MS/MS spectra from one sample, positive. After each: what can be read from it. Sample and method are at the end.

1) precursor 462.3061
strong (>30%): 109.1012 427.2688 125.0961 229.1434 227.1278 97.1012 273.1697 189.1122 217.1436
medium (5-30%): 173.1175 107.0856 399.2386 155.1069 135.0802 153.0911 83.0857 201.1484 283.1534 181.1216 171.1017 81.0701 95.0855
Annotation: C23H44NO8+; most likely C23H40O8 as [M+NH4]+. No structure assigned. Confidence 0.80. RT 334 s.
Fragment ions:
- 81.0701 C6H9+
- 83.0857 C6H11+
- 95.0855 C7H11+
- 97.1012 C7H13+
- 107.0856 C8H11+
- 109.1012 C8H13+
- 153.0911 C9H13O2+
- 155.1069 C9H15O2+
- 171.1017 C9H15O3+
- 173.1175 C9H17O3+
- 181.1216 C11H17O2+
- 189.1122 C9H17O4+
- 201.1484 C11H21O3+
- 217.1436 C11H21O4+
- 227.1278 C12H19O4+
- 229.1434 C12H21O4+
- 273.1697 C14H25O5+
- 399.2386 C21H35O7+
- 427.2688 C23H39O7+

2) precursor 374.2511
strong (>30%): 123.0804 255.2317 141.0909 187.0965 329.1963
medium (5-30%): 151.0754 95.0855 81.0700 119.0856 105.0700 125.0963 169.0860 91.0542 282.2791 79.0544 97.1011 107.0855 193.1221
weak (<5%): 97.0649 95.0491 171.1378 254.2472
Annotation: Low-mass fragments fit 141.0909 C8H13O2+, 123.0804 C8H11O+, 119.0856 C9H11+, 107.0855 C8H11+, 105.0700 C8H9+, 97.1011 C7H13+, 95.0855 C7H11+, 91.0542 C7H7+, 81.0700 C6H9+, 79.0544 C6H7+. No confident formula. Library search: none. RT 334 s.

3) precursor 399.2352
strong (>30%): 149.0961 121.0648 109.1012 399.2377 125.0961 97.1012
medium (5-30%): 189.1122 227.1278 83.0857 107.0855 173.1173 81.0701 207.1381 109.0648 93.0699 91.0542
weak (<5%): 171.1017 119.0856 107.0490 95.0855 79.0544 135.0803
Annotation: Low-mass fragments fit 173.1173 C9H17O3+, 149.0961 C10H13O+, 121.0648 C8H9O+, 109.1012 C8H13+, 109.0648 C7H9O+, 107.0855 C8H11+, 97.1012 C7H13+, 93.0699 C7H9+, 91.0542 C7H7+, 83.0857 C6H11+, 81.0701 C6H9+. Tentative formulas, best first: C19H36NaO7+ 0.22. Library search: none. RT 335 s.

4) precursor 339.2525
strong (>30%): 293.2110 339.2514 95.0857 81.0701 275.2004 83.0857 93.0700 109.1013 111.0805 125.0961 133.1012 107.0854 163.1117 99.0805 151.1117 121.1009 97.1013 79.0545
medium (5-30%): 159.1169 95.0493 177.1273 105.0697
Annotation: A weak lead: FA 18:3;O2 ethyl ester, C20H34O4, [M+H]+. Confidence 0.51. RT 335 s.
Fragment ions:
- 79.0545 C6H7+
- 81.0701 C6H9+
- 83.0857 C6H11+
- 93.0700 C7H9+
- 95.0493 C6H7O+
- 95.0857 C7H11+
- 97.1013 C7H13+
- 99.0805 C6H11O+
- 105.0697 C8H9+
- 107.0854 C8H11+
- 109.1013 C8H13+
- 111.0805 C7H11O+
- 121.1009 C9H13+
- 133.1012 C10H13+
- 151.1117 C10H15O+
- 159.1169 C12H15+
- 163.1117 C11H15O+
- 177.1273 C12H17O+
- 275.2004 C18H27O2+
- 293.2110 C18H29O3+
- 339.2514 precursor

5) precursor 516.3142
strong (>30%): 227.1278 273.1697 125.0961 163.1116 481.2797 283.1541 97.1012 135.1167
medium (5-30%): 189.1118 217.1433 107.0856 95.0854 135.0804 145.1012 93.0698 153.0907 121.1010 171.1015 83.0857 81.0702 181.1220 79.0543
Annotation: Low-mass fragments fit 145.1012 C11H13+, 135.1167 C10H15+, 121.1010 C9H13+, 107.0856 C8H11+, 97.1012 C7H13+, 95.0854 C7H11+, 93.0698 C7H9+, 83.0857 C6H11+, 81.0702 C6H9+, 79.0543 C6H7+. No confident formula. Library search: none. RT 336 s.

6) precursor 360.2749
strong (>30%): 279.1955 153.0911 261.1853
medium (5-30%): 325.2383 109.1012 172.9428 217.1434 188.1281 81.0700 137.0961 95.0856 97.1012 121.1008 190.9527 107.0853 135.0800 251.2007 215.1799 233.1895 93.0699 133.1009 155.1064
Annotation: C19H38NO5+; most likely C19H34O5 as [M+NH4]+. No structure assigned. Confidence 0.81. RT 336 s.
Fragment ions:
- 81.0700 C6H9+
- 93.0699 C7H9+
- 95.0856 C7H11+
- 97.1012 C7H13+
- 107.0853 C8H11+
- 109.1012 C8H13+
- 121.1008 C9H13+
- 133.1009 C10H13+
- 137.0961 C9H13O+
- 153.0911 C9H13O2+
- 155.1064 C9H15O2+
- 188.1281 C9H18NO3+
- 215.1799 C16H23+
- 217.1434 C11H21O4+
- 233.1895 C16H25O+
- 251.2007 C16H27O2+
- 261.1853 C17H25O2+
- 279.1955 C17H27O3+
- 325.2383 C19H33O4+
Ranked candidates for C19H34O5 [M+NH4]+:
- CCOC(=O)CCCCCCCC(=O)CCCCCCCC(=O)O (in silico) (0.12)
- none of these (0.88)

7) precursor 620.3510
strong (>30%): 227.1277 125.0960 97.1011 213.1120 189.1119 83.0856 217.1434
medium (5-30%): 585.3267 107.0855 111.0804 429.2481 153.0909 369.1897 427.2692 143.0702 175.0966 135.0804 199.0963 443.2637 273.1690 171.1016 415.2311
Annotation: Low-mass fragments fit 171.1016 C9H15O3+, 143.0702 C7H11O3+, 111.0804 C7H11O+, 107.0855 C8H11+, 97.1011 C7H13+, 83.0856 C6H11+. No confident formula. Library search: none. RT 338 s.

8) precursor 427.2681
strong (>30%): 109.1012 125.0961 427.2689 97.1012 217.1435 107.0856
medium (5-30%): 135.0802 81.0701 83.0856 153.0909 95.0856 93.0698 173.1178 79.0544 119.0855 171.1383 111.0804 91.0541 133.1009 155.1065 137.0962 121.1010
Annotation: Tentative formulas, best first: C23H39O7+ 0.53. Under C23H39O7+: main product ions: 217.1435 C11H21O4+, 173.1178 C9H17O3+, 171.1383 C10H19O2+, 155.1065 C9H15O2+, 153.0909 C9H13O2+, 137.0962 C9H13O+, 133.1009 C10H13+, 121.1010 C9H13+, 119.0855 C9H11+, 111.0804 C7H11O+, 109.1012 C8H13+, 107.0856 C8H11+, 97.1012 C7H13+, 95.0856 C7H11+, 93.0698 C7H9+, 91.0541 C7H7+, 83.0856 C6H11+, 81.0701 C6H9+, 79.0544 C6H7+. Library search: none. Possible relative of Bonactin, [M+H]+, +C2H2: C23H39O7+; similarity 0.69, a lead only. RT 339 s.

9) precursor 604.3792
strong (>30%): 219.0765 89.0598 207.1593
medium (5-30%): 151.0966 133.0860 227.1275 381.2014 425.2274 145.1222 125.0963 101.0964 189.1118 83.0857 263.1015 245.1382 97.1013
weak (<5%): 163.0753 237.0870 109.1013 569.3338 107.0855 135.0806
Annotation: Ion formula probably C29H54N3O10+. Confidence 0.51. RT 342 s.
Fragment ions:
- 83.0857 C6H11+
- 89.0598 C4H9O2+
- 97.1013 C7H13+
- 101.0964 C6H13O+
- 109.1013 C8H13+
- 133.0860 C6H13O3+
- 145.1222 C8H17O2+
- 151.0966 C6H15O4+
- 163.0753 C10H11O2+
- 189.1118 C9H17O4+
- 207.1593 C10H23O4+
- 219.0765 C11H11N2O3+
- 227.1275 C12H19O4+
- 237.0870 C11H13N2O4+
- 245.1382 C12H21O5+
- 263.1015 C13H15N2O4+
Ranked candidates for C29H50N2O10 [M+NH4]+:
- CCCCOCCOCCOCCOC(=O)Nc1ccc(C)c(NC(=O)OCCOCCOCCOCCCC)c1 (in silico) (0.18)
- none of these (0.82)

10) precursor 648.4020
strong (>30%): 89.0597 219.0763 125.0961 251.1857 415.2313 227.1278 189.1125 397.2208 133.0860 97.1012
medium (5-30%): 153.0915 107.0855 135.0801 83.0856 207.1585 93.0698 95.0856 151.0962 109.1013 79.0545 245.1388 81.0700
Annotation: Low-mass fragments fit 153.0915 C9H13O2+, 133.0860 C6H13O3+, 109.1013 C8H13+, 107.0855 C8H11+, 97.1012 C7H13+, 95.0856 C7H11+, 93.0698 C7H9+, 89.0597 C4H9O2+, 83.0856 C6H11+, 81.0700 C6H9+, 79.0545 C6H7+. Possible markers: 133.0860 (polyethylene glycol unit), 89.0597 (polyethylene glycol unit). No confident formula. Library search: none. RT 342 s.

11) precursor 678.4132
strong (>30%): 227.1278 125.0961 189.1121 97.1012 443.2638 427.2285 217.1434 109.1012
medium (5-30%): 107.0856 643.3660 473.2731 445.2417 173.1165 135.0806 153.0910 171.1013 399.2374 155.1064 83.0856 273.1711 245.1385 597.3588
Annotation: Low-mass fragments fit 109.1012 C8H13+, 107.0856 C8H11+, 97.1012 C7H13+, 83.0856 C6H11+. No confident formula. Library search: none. RT 342 s.

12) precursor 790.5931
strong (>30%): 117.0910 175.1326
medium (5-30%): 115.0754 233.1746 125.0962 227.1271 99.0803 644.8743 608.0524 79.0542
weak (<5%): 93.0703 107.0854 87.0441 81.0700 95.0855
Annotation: Tentatively CC(O)COC(C)COC(C)COC(C)COC(C)COC(C)COC(C)COC(C)COC(C)COC(C)COC(C)COC(C)COC(C)CO (C39H80O14, [M+NH4]+). A better scan would help confirm this. Confidence 0.58. RT 347 s.
Fragment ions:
- 79.0542 C6H7+
- 81.0700 C6H9+
- 87.0441 C4H7O2+
- 93.0703 C7H9+
- 95.0855 C7H11+
- 99.0803 C6H11O+
- 107.0854 C8H11+
- 115.0754 C6H11O2+
- 117.0910 C6H13O2+
- 175.1326 C9H19O3+
- 227.1271 C12H19O4+
- 233.1746 C12H25O4+
Ranked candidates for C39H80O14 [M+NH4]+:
- CC(O)COC(C)COC(C)COC(C)COC(C)COC(C)COC(C)COC(C)COC(C)COC(C)COC(C)COC(C)COC(C)CO (0.58)
- none of these (0.42)

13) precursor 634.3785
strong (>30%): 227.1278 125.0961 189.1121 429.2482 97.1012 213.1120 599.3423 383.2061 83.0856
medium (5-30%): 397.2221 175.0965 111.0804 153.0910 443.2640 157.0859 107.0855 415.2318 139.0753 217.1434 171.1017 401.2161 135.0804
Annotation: C31H56NO12+; most likely C31H52O12 as [M+NH4]+. No structure assigned. Confidence 0.88. RT 347 s.
Fragment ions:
- 83.0856 C6H11+
- 97.1012 C7H13+
- 107.0855 C8H11+
- 111.0804 C7H11O+
- 139.0753 C8H11O2+
- 153.0910 C9H13O2+
- 157.0859 C8H13O3+
- 171.1017 C9H15O3+
- 175.0965 C8H15O4+
- 189.1121 C9H17O4+
- 213.1120 C11H17O4+
- 217.1434 C11H21O4+
- 227.1278 C12H19O4+
- 383.2061 C20H31O7+
- 397.2221 C21H33O7+
- 401.2161 C20H33O8+
- 415.2318 C21H35O8+
- 429.2482 C22H37O8+
- 443.2640 C23H39O8+
- 599.3423 C31H51O11+

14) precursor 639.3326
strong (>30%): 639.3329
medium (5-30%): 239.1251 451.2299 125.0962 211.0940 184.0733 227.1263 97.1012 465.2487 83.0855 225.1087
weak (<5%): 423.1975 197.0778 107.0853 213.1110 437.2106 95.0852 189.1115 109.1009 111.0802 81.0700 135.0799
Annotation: Low-mass fragments fit 109.1009 C8H13+, 107.0853 C8H11+, 97.1012 C7H13+, 95.0852 C7H11+, 83.0855 C6H11+, 81.0700 C6H9+. No confident formula. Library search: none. RT 348 s.

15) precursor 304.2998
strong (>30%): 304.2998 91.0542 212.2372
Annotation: [M]+ of C21H38N: Benzododecinium, CCCCCCCCCCCC[N+](C)(C)Cc1ccccc1, or an isomer much like it. Likely class: Benzene and substituted derivatives. Confidence 0.97. RT 350 s.
Fragment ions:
- 91.0542 C7H7+
- 212.2372 C14H30N+
- 304.2998 precursor
Ranked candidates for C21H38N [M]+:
- Benzododecinium, CCCCCCCCCCCC[N+](C)(C)Cc1ccccc1 (0.97)
- none of these (0.03)

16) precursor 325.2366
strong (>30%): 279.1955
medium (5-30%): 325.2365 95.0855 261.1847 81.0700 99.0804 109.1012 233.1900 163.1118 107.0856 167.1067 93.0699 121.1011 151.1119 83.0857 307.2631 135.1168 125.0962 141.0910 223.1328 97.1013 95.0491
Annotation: A weak lead: FA 17:3;O2 ethyl ester, C19H32O4, [M+H]+. Confidence 0.57. RT 351 s.
Fragment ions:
- 81.0700 C6H9+
- 83.0857 C6H11+
- 93.0699 C7H9+
- 95.0491 C6H7O+
- 95.0855 C7H11+
- 97.1013 C7H13+
- 99.0804 C6H11O+
- 107.0856 C8H11+
- 109.1012 C8H13+
- 121.1011 C9H13+
- 135.1168 C10H15+
- 141.0910 C8H13O2+
- 151.1119 C10H15O+
- 163.1118 C11H15O+
- 167.1067 C10H15O2+
- 223.1328 C13H19O3+
- 233.1900 C16H25O+
- 261.1847 C17H25O2+
- 279.1955 C17H27O3+
- 325.2365 precursor

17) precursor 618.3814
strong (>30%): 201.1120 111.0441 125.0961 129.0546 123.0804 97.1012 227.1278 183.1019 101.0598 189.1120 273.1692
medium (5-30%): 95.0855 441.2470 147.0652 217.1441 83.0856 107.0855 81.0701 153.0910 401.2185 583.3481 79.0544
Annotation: Ion formula probably C31H56NO11+. RT 351 s.
Fragment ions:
- 79.0544 C6H7+
- 81.0701 C6H9+
- 83.0856 C6H11+
- 95.0855 C7H11+
- 97.1012 C7H13+
- 101.0598 C5H9O2+
- 107.0855 C8H11+
- 111.0441 C6H7O2+
- 123.0804 C8H11O+
- 129.0546 C6H9O3+
- 147.0652 C6H11O4+
- 153.0910 C9H13O2+
- 183.1019 C10H15O3+
- 189.1120 C9H17O4+
- 201.1120 C10H17O4+
- 217.1441 C11H21O4+
- 227.1278 C12H19O4+
- 273.1692 C14H25O5+
- 401.2185 C20H33O8+
- 441.2470 C23H37O8+
- 583.3481 C31H51O10+

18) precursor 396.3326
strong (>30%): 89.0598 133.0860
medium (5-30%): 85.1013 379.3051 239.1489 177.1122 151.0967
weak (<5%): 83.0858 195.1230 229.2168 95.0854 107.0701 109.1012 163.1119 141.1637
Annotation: Tentatively 2-[2-[2-[2-(2-decoxyethoxy)ethoxy]ethoxy]ethoxy]ethanol, CCCCCCCCCCOCCOCCOCCOCCOCCO or a related isomer (C20H42O6, [M+NH4]+). Likely class: Organooxygen compounds. Confidence 0.51. RT 352 s.
Fragment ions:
- 83.0858 C6H11+
- 85.1013 C6H13+
- 89.0598 C4H9O2+
- 133.0860 C6H13O3+
- 151.0967 C6H15O4+
- 177.1122 C8H17O4+
- 239.1489 C10H23O6+
- 379.3051 C20H43O6+
Ranked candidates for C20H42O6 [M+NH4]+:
- 2-[2-[2-[2-(2-decoxyethoxy)ethoxy]ethoxy]ethoxy]ethanol, CCCCCCCCCCOCCOCCOCCOCCOCCO (0.51)
- CCCCC(C)CCCCOCCOCCOCCOCCOCCO (0.06)
- CCCCCCC(C)CCOCCOCCOCCOCCOCCO (0.05)
- CC(C)CCCCCCCOCCOCCOCCOCCOCCO (0.04)
- CCCCCC(C)CCCOCCOCCOCCOCCOCCO (0.04)
- none of these (0.30)

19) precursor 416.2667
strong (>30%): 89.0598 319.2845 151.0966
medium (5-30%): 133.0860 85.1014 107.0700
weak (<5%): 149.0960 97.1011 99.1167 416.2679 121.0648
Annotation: Tentatively 2-[2-(2-dodecoxyethoxy)ethoxy]ethyl hydrogen sulfate, CCCCCCCCCCCCOCCOCCOCCOS(=O)(=O)O or a related isomer (C18H38O7S, [M+NH4]+). Likely class: Organic sulfuric acids and derivatives. Confidence 0.70. RT 354 s.
Fragment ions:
- 85.1014 C6H13+
- 89.0598 C4H9O2+
- 107.0700 C4H11O3+
- 133.0860 C6H13O3+
- 149.0960 C10H13O+
- 151.0966 C6H15O4+
- 319.2845 C18H39O4+
- 416.2679 precursor
Ranked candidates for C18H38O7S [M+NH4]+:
- 2-[2-(2-dodecoxyethoxy)ethoxy]ethyl hydrogen sulfate, CCCCCCCCCCCCOCCOCCOCCOS(=O)(=O)O (0.70)
- none of these (0.30)

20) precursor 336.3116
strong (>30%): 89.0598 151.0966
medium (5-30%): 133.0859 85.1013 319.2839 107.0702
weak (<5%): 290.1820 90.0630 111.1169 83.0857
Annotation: [M+NH4]+ of C18H38O4; probably Triethylene Glycol Monododecyl Ether, CCCCCCCCCCCCOCCOCCOCCO or a near isomer. Likely class: Organooxygen compounds. Confidence 0.72. RT 354 s.
Fragment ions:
- 85.1013 C6H13+
- 107.0702 C4H11O3+
- 151.0966 C6H15O4+
- 319.2839 C18H39O4+
Ranked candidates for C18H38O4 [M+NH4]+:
- Triethylene Glycol Monododecyl Ether, CCCCCCCCCCCCOCCOCCOCCO (0.72)
- 2-[2-[2-(10-methylundecoxy)ethoxy]ethoxy]ethanol, CC(C)CCCCCCCCCOCCOCCOCCO (0.06)
- 2-[2-[2-(3-methylundecoxy)ethoxy]ethoxy]ethanol, CCCCCCCCC(C)CCOCCOCCOCCO (0.05)
- 2-[2-[2-(9-methylundecoxy)ethoxy]ethoxy]ethanol, CCC(C)CCCCCCCCOCCOCCOCCO (0.04)
- 2-[2-[2-(5-methylundecoxy)ethoxy]ethoxy]ethanol, CCCCCCC(C)CCCCOCCOCCOCCO (0.03)
- none of these (0.10)

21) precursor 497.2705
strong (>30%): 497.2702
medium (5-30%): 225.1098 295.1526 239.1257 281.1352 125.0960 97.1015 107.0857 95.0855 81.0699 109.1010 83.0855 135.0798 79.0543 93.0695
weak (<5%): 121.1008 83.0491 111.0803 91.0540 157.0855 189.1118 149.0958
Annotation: C24H42NaO9+; most likely C24H42O9 as [M+Na]+. No structure assigned. Confidence 0.81. RT 354 s.
Fragment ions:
- 79.0543 C6H7+
- 81.0699 C6H9+
- 83.0491 C5H7O+
- 83.0855 C6H11+
- 91.0540 C7H7+
- 93.0695 C7H9+
- 95.0855 C7H11+
- 97.1015 C7H13+
- 107.0857 C8H11+
- 109.1010 C8H13+
- 111.0803 C7H11O+
- 121.1008 C9H13+
- 149.0958 C10H13O+
- 157.0855 C8H13O3+
- 189.1118 C9H17O4+
- 225.1098 C10H18NaO4+
- 239.1257 C11H20NaO4+
- 281.1352 C13H22NaO5+
- 497.2702 precursor

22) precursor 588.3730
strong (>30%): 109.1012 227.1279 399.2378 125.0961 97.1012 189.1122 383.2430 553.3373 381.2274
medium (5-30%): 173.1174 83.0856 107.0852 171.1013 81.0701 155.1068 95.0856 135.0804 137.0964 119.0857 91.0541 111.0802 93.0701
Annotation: Ion formula probably C30H54NO10+. RT 354 s.
Fragment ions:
- 81.0701 C6H9+
- 83.0856 C6H11+
- 91.0541 C7H7+
- 93.0701 C7H9+
- 95.0856 C7H11+
- 97.1012 C7H13+
- 107.0852 C8H11+
- 109.1012 C8H13+
- 111.0802 C7H11O+
- 119.0857 C9H11+
- 137.0964 C9H13O+
- 155.1068 C9H15O2+
- 171.1013 C9H15O3+
- 173.1174 C9H17O3+
- 189.1122 C9H17O4+
- 227.1279 C12H19O4+
- 381.2274 C21H33O6+
- 383.2430 C21H35O6+
- 399.2378 C21H35O7+
- 553.3373 C30H49O9+

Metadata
Study organism: Homo sapiens
MS platform: Q Exactive
Study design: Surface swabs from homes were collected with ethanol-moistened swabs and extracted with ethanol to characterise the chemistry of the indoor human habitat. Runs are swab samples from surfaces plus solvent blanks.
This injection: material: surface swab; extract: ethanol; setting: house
Project: Homechem LCMS data
